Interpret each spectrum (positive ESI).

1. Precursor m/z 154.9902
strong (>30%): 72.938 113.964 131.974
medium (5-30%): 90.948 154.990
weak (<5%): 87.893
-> Reads as inorganic or metal-containing ion. Estimated probability 0.80. Retention 12.8 min.

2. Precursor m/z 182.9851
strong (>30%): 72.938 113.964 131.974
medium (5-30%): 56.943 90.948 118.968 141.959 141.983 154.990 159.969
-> Reads as inorganic or metal-containing ion. Estimated probability 0.80. Retention 12.8 min.

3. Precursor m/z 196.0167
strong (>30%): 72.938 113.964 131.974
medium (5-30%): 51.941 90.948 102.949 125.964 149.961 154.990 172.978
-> Reads as inorganic or metal-containing ion. Estimated probability 0.80. Retention 12.8 min.

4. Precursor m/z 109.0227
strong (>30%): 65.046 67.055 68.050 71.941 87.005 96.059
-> Reads as inorganic or metal-containing ion. This scan alone may not settle the call. Estimated probability 0.78. Retention 12.8 min.

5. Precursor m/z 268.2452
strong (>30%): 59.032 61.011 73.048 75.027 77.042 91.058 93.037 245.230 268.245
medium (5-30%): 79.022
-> No formula scored well. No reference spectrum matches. Retention 12.9 min.

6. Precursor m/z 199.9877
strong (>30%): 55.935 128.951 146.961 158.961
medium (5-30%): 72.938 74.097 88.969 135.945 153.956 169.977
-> Reads as inorganic or metal-containing ion. Estimated probability 0.80. Retention 12.9 min.

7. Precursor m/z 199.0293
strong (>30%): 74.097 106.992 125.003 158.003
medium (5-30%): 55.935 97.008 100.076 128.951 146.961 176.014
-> Reads as inorganic or metal-containing ion. This scan alone may not settle the call. Estimated probability 0.78. Retention 12.9 min.

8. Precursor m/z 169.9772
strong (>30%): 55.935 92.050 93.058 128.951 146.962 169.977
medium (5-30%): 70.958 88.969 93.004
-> Reads as inorganic or metal-containing ion. Estimated probability 0.80. Retention 12.9 min.

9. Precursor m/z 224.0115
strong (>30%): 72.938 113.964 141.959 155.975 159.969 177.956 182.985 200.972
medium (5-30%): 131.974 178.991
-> Reads as inorganic or metal-containing ion. Estimated probability 0.80. Retention 12.9 min.

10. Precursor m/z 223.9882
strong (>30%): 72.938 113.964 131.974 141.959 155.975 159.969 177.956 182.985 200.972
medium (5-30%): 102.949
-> Reads as inorganic or metal-containing ion. Estimated probability 0.80. Retention 12.9 min.

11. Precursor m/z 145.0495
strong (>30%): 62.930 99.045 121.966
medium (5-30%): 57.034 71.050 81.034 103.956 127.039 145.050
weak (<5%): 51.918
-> Ion formula C6H9O4+; adduct and structure open. Some main peaks are unassigned, so the spectrum may be mixed. Retention 12.9 min.

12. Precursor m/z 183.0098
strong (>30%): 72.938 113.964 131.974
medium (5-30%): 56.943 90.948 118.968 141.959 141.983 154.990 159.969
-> Reads as inorganic or metal-containing ion. Estimated probability 0.80. Retention 12.9 min.

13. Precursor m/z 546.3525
strong (>30%): 86.097 [C5H12N+] 104.107 [C5H14NO+] 546.353 [C26H54NNaO7P+ (precursor)]
medium (5-30%): 57.071 [C4H9+] 60.082 [C3H10N+] 71.074 71.086 [C5H11+] 146.982 [C2H5NaO4P+] 341.306 [C21H41O3+] 487.279 [C23H45NaO7P+ (C3H9N lost)]
-> Likely formula C26H54NO7P ([M+Na]+, ion C26H54NNaO7P+). Likely class: Glycerophospholipids. Estimated probability 0.98. Retention 12.9 min.

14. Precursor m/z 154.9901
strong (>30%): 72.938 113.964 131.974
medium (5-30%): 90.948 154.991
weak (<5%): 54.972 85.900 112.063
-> Reads as inorganic or metal-containing ion. Estimated probability 0.80. Retention 12.9 min.

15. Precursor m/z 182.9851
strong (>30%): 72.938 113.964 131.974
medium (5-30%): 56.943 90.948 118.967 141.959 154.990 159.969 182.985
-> Reads as inorganic or metal-containing ion. Estimated probability 0.80. Retention 12.9 min.

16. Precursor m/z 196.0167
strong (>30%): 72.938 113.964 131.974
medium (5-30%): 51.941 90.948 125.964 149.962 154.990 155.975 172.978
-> Reads as inorganic or metal-containing ion. Estimated probability 0.80. Retention 12.9 min.

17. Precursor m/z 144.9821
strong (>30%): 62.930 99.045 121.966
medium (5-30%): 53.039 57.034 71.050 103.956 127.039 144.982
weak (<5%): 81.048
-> Reads as inorganic or metal-containing ion. This scan alone may not settle the call. Estimated probability 0.78. Retention 13.0 min.

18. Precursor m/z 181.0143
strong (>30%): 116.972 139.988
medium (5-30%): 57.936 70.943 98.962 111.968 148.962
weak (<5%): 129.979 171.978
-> Reads as inorganic or metal-containing ion. Estimated probability 0.80. Retention 13.0 min.

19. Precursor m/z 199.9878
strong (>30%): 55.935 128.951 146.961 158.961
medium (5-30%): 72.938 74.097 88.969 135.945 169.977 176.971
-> Reads as inorganic or metal-containing ion. Estimated probability 0.80. Retention 13.0 min.

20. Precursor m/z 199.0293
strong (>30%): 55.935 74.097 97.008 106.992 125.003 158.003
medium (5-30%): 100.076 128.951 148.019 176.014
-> Reads as inorganic or metal-containing ion. This scan alone may not settle the call. Estimated probability 0.78. Retention 13.0 min.

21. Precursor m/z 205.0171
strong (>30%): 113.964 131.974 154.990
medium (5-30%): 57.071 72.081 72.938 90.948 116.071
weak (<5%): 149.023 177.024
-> Reads as inorganic or metal-containing ion. Estimated probability 0.80. Retention 13.0 min.

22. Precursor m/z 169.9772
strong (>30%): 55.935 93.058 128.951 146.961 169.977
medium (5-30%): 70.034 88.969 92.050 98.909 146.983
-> Reads as inorganic or metal-containing ion. Estimated probability 0.80. Retention 13.0 min.

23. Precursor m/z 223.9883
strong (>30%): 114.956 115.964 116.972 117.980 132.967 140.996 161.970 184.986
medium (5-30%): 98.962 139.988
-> Reads as inorganic or metal-containing ion. Estimated probability 0.80. Retention 13.0 min.

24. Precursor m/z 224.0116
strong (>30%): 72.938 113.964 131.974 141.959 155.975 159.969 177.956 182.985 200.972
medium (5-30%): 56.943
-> Reads as inorganic or metal-containing ion. Estimated probability 0.80. Retention 13.0 min.

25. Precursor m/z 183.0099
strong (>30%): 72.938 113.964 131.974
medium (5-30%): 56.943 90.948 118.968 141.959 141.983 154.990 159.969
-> Reads as inorganic or metal-containing ion. Estimated probability 0.80. Retention 13.0 min.

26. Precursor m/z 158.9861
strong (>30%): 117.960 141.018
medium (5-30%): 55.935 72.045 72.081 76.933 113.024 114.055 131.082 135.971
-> No formula scored well. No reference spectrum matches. Retention 13.0 min.

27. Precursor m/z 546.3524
strong (>30%): 86.097 [C5H12N+] 104.107 [C5H14NO+] 546.353 [C26H54NNaO7P+ (precursor)]
medium (5-30%): 57.071 [C4H9+] 60.082 [C3H10N+] 71.074 146.982 [C2H5NaO4P+] 341.305 [C21H41O3+] 487.279 [C23H45NaO7P+ (C3H9N lost)]
weak (<5%): 71.086 [C5H11+]
-> Likely formula C26H54NO7P ([M+Na]+, ion C26H54NNaO7P+). Likely class: Glycerophospholipids. Estimated probability 0.98. Retention 13.0 min.

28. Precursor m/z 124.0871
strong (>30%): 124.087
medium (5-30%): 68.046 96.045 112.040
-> Ion formula C6H10N3+; adduct and structure open. This scan alone may not settle the call. Retention 13.0 min.

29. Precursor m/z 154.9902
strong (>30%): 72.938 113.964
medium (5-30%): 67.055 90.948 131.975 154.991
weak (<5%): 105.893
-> Reads as inorganic or metal-containing ion. Estimated probability 0.80. Retention 13.0 min.

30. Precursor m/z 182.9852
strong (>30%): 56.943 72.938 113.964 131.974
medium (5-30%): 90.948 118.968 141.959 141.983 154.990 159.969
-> Reads as inorganic or metal-containing ion. Estimated probability 0.80. Retention 13.0 min.

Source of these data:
Sample origin: Mus musculus domesticus
MS platform: Q Exactive
Material: serum
Project: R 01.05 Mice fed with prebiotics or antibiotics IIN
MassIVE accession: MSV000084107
